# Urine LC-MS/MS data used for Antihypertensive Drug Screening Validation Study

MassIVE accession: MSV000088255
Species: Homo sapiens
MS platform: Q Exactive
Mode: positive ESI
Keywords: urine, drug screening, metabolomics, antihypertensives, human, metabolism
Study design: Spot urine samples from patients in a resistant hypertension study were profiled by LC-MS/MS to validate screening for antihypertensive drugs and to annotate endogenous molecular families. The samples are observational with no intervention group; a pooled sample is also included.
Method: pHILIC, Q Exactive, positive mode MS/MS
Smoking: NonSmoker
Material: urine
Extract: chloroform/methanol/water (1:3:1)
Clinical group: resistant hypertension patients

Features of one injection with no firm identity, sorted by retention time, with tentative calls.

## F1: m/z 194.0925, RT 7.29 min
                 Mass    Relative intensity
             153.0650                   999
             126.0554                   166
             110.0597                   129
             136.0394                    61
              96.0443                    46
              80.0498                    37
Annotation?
Small ions: 126.0554 C6H8NO2+, 110.0597 C6H8NO+. No formula scored well. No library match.

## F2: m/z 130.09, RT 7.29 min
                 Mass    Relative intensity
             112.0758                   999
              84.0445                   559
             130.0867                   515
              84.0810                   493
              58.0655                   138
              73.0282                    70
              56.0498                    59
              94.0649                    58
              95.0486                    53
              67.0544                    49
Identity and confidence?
No formula scored well. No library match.

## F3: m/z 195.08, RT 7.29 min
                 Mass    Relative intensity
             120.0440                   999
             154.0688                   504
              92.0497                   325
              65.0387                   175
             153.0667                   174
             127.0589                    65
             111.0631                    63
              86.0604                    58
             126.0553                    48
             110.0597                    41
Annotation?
Small ions: 86.0604 C4H8NO+, 65.0387 C5H5+. No formula scored well. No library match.

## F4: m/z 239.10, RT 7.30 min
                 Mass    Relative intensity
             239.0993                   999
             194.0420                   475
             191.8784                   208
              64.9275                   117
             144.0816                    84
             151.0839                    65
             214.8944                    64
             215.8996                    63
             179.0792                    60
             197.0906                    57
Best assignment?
No formula scored well. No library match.

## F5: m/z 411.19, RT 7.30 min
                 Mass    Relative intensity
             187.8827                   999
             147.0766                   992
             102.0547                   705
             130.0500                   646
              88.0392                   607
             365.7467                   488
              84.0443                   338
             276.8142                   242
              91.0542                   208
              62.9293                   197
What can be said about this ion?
Small ions: 147.0766 C5H11N2O3+, 130.0500 C5H8NO3+, 102.0547 C4H8NO2+, 91.0542 C7H7+, 88.0392 C3H6NO2+, 84.0443 C4H6NO+. No formula scored well. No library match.

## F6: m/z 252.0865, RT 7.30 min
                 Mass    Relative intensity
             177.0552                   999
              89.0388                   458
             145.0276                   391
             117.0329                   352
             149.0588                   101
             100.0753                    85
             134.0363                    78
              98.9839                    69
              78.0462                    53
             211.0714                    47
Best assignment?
Small ions: 100.0753 C5H10NO+, 89.0388 C7H5+. No formula scored well. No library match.

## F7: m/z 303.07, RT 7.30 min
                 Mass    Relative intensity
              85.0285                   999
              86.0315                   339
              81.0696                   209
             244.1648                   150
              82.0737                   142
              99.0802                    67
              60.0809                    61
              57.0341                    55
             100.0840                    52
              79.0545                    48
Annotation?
Small ions: 99.0802 C6H11O+, 85.0285 C4H5O2+, 81.0696 C6H9+, 60.0809 C3H10N+, 57.0341 C3H5O+. No formula scored well. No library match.

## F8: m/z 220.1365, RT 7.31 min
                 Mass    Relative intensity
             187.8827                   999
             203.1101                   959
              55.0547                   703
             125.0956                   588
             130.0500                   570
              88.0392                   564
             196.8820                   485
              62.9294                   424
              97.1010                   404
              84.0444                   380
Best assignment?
Small ions: 97.1010 C7H13+, 88.0392 C3H6NO2+, 55.0547 C4H7+. No formula scored well. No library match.
